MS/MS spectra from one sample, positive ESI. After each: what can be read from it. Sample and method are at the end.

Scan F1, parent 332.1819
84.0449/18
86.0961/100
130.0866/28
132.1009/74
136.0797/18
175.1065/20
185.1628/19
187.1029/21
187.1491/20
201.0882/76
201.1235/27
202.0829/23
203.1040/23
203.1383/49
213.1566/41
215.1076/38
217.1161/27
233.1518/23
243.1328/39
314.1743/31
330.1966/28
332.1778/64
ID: Neutral losses: C5H7NO3 to 203.1383. By mass alone: 130.0866 C6H12NO2+, 86.0961 C5H12N+, 84.0449 C4H6NO+. Possible markers: 86.0961 (leucine or isoleucine immonium), 84.0449 (glutamate or glutamine fragment). It comes off at 95 s.

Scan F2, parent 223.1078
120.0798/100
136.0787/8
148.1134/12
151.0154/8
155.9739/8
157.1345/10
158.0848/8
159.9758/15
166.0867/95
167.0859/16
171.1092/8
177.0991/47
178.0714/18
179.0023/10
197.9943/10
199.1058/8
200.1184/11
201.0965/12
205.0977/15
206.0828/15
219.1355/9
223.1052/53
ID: Neutral losses: H2O to 205.0977. By mass alone: 166.0867 C9H12NO2+. It comes off at 85 s.

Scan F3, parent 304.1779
86.0961/3 = C5H12N+
120.0792/4
130.0662/4
132.0990/3
145.0985/2
172.1116/5 = C12H14N+ loss of C3H8N4O2
173.0934/8
175.0861/4 = C10H11N2O+ loss of C5H11N3O
185.1652/4
200.1063/6 = C13H14NO+ loss of C2H8N4O
213.1576/5
217.1341/16 = C13H17N2O+ loss of C2H5N3O
233.1468/2
244.1473/3
245.1277/59 = C14H17N2O2+ loss of CH5N3
246.1336/11
259.1620/2
275.1455/2
287.1477/6
302.1712/2
302.2024/3
304.1764/100 = C15H22N5O2+ precursor
ID: Tentative composition C15H22N5O2+. A better scan would help confirm this. Estimated probability 0.64. It comes off at 93 s.
Possible structures for C15H21N5O2 [M+H]+ (probability): N=C(N)NCCCC1NC(=O)C(Cc2ccccc2)NC1=O 0.23; not listed 0.77

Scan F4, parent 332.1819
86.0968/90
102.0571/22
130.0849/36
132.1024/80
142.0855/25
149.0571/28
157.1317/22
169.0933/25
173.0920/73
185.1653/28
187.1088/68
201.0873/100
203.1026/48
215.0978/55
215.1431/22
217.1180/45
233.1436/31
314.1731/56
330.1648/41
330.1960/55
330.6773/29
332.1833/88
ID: Tentative composition C14H26N3O6+. It comes off at 96 s.

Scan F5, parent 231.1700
85.0329/2
86.0964/29 = C5H12N+ loss of C6H11NO3
87.0997/4
116.0719/10
117.0718/4
118.0869/2 = C5H12NO2+ loss of C6H11NO
129.1001/4
130.0890/6
132.1024/13 = C6H14NO2+ loss of C5H9NO
143.1200/2
147.1138/10
178.9899/2
185.1678/4
187.1436/6 = C9H19N2O2+ loss of C2H4O
201.1279/3
207.1100/2
210.0885/2
213.1602/3 = C11H21N2O2+ loss of H2O
215.1334/2
217.1130/2
221.0975/3
231.1702/100 = C11H23N2O3+ precursor
ID: Likely formula C11H22N2O3 ([M+H]+, ion C11H23N2O3+). Class: Carboxylic acids and derivatives. Estimated probability 0.83. It comes off at 89 s.
Possible structures for C11H22N2O3 [M+H]+ (probability): 2-(5-aminopentanoylamino)-4-methylpentanoic acid, CC(C)CC(NC(=O)CCCCN)C(=O)O 0.10; not listed 0.90

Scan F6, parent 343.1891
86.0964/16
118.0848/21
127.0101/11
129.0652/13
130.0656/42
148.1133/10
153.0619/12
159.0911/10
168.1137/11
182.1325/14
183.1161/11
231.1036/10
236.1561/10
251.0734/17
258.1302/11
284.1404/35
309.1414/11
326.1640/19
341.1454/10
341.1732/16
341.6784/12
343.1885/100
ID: By mass alone: 159.0911 C10H11N2+, 130.0656 C9H8N+, 86.0964 C5H12N+. Possible markers: 159.0911 (tryptophan immonium), 130.0656 (indole methylene), 86.0964 (leucine or isoleucine immonium). Formula candidates: C15H28N4O3P+, score 0.16. It comes off at 88 s.

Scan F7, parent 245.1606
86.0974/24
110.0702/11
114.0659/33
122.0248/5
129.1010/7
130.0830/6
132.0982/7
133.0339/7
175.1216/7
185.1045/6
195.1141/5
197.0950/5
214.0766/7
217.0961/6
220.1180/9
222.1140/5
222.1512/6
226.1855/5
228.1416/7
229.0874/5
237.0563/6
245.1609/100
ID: Ion formula C10H21N4O3+; adduct and structure open. A better scan would help confirm this. It comes off at 95 s.

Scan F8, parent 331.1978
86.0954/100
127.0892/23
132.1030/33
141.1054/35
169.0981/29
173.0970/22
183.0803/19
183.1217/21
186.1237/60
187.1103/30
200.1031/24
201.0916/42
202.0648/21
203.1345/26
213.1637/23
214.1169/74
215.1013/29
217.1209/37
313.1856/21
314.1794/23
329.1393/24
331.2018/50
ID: No confident match or formula. It comes off at 91 s.

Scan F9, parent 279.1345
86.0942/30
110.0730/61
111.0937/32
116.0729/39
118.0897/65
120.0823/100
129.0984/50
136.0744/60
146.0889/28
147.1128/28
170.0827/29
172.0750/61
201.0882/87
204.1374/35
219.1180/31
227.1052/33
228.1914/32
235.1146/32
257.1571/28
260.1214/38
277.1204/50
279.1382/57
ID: Neutral losses: C6H6 to 201.0882. By mass alone: 147.1128 C6H15N2O2+. It comes off at 86 s.

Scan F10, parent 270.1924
84.0810/1
86.0967/1
113.1075/1
141.1031/2 = C7H13N2O+ loss of C5H11N3O
155.0828/1
156.0786/1
165.1387/1
166.1211/1
178.9991/1
183.1496/12 = C10H19N2O+ loss of C2H5N3O
184.1521/2
202.0180/2
210.1602/2 = C11H20N3O+ loss of CH4N2O
211.1436/29 = C11H19N2O2+ loss of CH5N3
212.1476/4
214.0109/1
224.1198/1
249.0411/1
253.1654/4 = C12H21N4O2+ loss of NH3
254.1656/1
266.0471/1
270.1925/100 = C12H24N5O2+ precursor
ID: [M+H]+ of C12H23N5O2; a weak lead is cyclo(L-Leu-Arg), CC(C)CC1NC(=O)C(CCCNC(=N)N)NC1=O or something close to it. Class: Carboxylic acids and derivatives. Estimated probability 0.51. It comes off at 92 s.
Possible structures for C12H23N5O2 [M+H]+ (probability): cyclo(L-Leu-Arg), CC(C)CC1NC(=O)C(CCCNC(=N)N)NC1=O 0.36; CCC(C)C1NC(=O)C(CCCNC(=N)N)NC1=O (in silico) 0.08; not listed 0.56

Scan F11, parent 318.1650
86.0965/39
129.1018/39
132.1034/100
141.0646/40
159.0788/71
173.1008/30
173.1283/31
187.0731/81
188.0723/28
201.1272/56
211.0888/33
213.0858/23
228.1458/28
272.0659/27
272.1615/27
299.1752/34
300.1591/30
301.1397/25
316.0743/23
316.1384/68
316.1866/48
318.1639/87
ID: Neutral losses: NH3 to 301.1397. By mass alone: 173.1283 C8H17N2O2+, 129.1018 C6H13N2O+, 86.0965 C5H12N+. Possible markers: 86.0965 (leucine or isoleucine immonium). It comes off at 88 s.

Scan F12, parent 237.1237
99.1139/7
104.0528/8
120.0816/63 = C8H10N+ loss of C4H7NO3
124.0799/7
130.9973/8
147.1110/9
150.0641/7
156.1061/8
157.1149/7
166.0596/7
166.0868/100 = C9H12NO2+ loss of C3H5NO
167.0901/14
190.0562/14
190.1263/16
192.0668/10
200.1009/12
201.0837/12
214.1273/12
221.1276/9
228.1402/8
230.0769/7
237.1210/35 = C12H17N2O3+ precursor
ID: [M+H]+ of C12H16N2O3; a weak lead is Ala-phe, CC(N)C(=O)NC(Cc1ccccc1)C(=O)O or something close to it. Class: Carboxylic acids and derivatives. Estimated probability 0.58. It comes off at 90 s.
Possible structures for C12H16N2O3 [M+H]+ (probability): Ala-phe, CC(N)C(=O)NC(Cc1ccccc1)C(=O)O 0.22; beta-Ala-Phe, NCCC(=O)NC(Cc1ccccc1)C(=O)O 0.04; not listed 0.74

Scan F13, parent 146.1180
84.0824/20
86.0969/100 = C5H12N+ loss of C2H4O2
97.9828/9
100.1114/6 = C6H14N+ loss of CH2O2
118.0659/9
122.0171/9
126.9729/8
127.0739/8
130.0749/9
138.1078/11
146.1177/86 = C7H16NO2+ precursor
ID: Ion formula C7H16NO2+; adduct and structure open. Class: Carboxylic acids and derivatives. A better scan would help confirm this. Estimated probability 0.93. It comes off at 85 s.

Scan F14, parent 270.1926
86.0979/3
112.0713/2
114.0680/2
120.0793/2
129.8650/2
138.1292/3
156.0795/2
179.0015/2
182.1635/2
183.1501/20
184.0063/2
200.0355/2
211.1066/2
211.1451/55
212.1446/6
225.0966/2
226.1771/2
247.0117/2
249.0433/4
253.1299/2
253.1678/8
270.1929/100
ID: Ion formula C12H24N5O2+; adduct and structure open. A better scan would help confirm this. It comes off at 89 s.

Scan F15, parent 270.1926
84.0821/1
86.0971/1
98.0599/1
116.0718/1
129.1055/1
138.1302/2
141.1014/3 = C7H13N2O+ loss of C5H11N3O
166.1193/1
183.1486/11 = C10H19N2O+ loss of C2H5N3O
184.1510/2
185.1055/1
201.9925/1
202.0169/1
210.1660/1
211.1445/34 = C11H19N2O2+ loss of CH5N3
212.1487/4
225.0331/1
225.1724/2
235.1284/1
253.1637/3
266.0446/1
270.1920/100 = C12H24N5O2+ precursor
ID: Likely formula C12H23N5O2 ([M+H]+, ion C12H24N5O2+). Class: Carboxylic acids and derivatives. A better scan would help confirm this. Estimated probability 0.90. It comes off at 91 s.
Possible structures for C12H23N5O2 [M+H]+ (probability): cyclo(L-Leu-Arg), CC(C)CC1NC(=O)C(CCCNC(=N)N)NC1=O 0.44; CCC(C)C1NC(=O)C(CCCNC(=N)N)NC1=O (in silico) 0.07; not listed 0.49

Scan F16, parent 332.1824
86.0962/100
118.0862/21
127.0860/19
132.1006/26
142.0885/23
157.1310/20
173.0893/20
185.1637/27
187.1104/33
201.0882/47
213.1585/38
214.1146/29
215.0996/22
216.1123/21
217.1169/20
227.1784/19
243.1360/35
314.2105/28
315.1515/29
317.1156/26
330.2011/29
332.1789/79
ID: By mass alone: 118.0862 C5H12NO2+, 86.0962 C5H12N+. Possible markers: 86.0962 (leucine or isoleucine immonium). It comes off at 92 s.

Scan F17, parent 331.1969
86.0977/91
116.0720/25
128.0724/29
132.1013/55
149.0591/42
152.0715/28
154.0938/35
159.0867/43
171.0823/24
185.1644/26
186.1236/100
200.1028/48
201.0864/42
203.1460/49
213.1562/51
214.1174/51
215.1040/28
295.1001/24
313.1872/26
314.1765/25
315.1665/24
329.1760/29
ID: Tentative composition C14H27N4O5+. A better scan would help confirm this. It comes off at 90 s.

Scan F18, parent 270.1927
86.0975/2
98.0597/1
129.1005/2
141.1028/1
147.1141/2
149.0232/2
159.9659/1
160.9940/1
166.1212/3
167.1261/2
175.1175/2
179.0002/2
183.1496/27 = C10H19N2O+ loss of C2H5N3O
184.1534/3
202.0147/1
210.1593/4 = C11H20N3O+ loss of CH4N2O
211.1443/61 = C11H19N2O2+ loss of CH5N3
212.1445/5
249.0411/2
253.0686/2
253.1628/4
270.1934/100 = C12H24N5O2+ precursor
ID: Likely formula C12H23N5O2 ([M+H]+, ion C12H24N5O2+). Class: Carboxylic acids and derivatives. A better scan would help confirm this. Estimated probability 0.85. It comes off at 90 s.
Possible structures for C12H23N5O2 [M+H]+ (probability): cyclo(L-Leu-Arg), CC(C)CC1NC(=O)C(CCCNC(=N)N)NC1=O 0.40; CCC(C)C1NC(=O)C(CCCNC(=N)N)NC1=O (in silico) 0.07; not listed 0.53

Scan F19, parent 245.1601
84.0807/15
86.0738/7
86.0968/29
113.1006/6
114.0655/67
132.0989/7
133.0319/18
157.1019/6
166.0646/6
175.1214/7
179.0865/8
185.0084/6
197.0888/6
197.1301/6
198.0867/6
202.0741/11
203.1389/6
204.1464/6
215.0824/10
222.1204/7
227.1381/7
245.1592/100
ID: By mass alone: 114.0655 C4H8N3O+, 86.0968 C5H12N+, 84.0807 C5H10N+. Possible markers: 86.0968 (leucine or isoleucine immonium), 84.0807 (lysine or pipecolate immonium). It comes off at 94 s.

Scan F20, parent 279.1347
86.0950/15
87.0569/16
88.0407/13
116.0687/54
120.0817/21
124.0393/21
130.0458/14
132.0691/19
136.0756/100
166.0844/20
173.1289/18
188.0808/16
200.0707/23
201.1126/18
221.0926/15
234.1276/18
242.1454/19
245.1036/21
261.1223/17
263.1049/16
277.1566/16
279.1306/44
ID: By mass alone: 173.1289 C8H17N2O2+, 136.0756 C8H10NO+, 124.0393 C6H6NO2+. Possible markers: 136.0756 (tyrosine immonium). It comes off at 85 s.

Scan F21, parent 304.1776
84.0823/2
86.0984/3
120.0819/8
121.0844/2
129.1023/2
145.0966/3 = C6H13N2O2+ loss of C9H9N3
156.0771/2
172.1109/6
173.0911/5
175.0863/7 = C10H11N2O+ loss of C5H11N3O
185.1644/3
200.1065/9 = C13H14NO+ loss of C2H8N4O
213.1619/2
217.1332/19 = C13H17N2O+ loss of C2H5N3O
218.1323/2
244.1478/2
245.1286/74 = C14H17N2O2+ loss of CH5N3
246.1305/12
270.1215/2
287.1505/10 = C15H19N4O2+ loss of NH3
302.2060/2
304.1759/100 = C15H22N5O2+ precursor
ID: [M+H]+ of C15H21N5O2; probably N=C(N)NCCCC1NC(=O)C(Cc2ccccc2)NC1=O or a near isomer. Class: Carboxylic acids and derivatives. Estimated probability 0.73. It comes off at 94 s.
Possible structures for C15H21N5O2 [M+H]+ (probability): N=C(N)NCCCC1NC(=O)C(Cc2ccccc2)NC1=O 0.73; not listed 0.27

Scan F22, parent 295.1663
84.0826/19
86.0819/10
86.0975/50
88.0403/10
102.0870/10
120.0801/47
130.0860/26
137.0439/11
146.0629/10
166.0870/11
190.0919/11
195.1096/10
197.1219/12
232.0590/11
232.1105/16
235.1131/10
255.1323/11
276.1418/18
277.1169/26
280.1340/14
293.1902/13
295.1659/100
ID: Tentative composition C15H23N2O4+. A better scan would help confirm this. It comes off at 87 s.

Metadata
Species: Mus musculus
Acquired on: maXis
This injection: treatment: saline control; material: cecum
Title: CalTech murine model autism study
Accession: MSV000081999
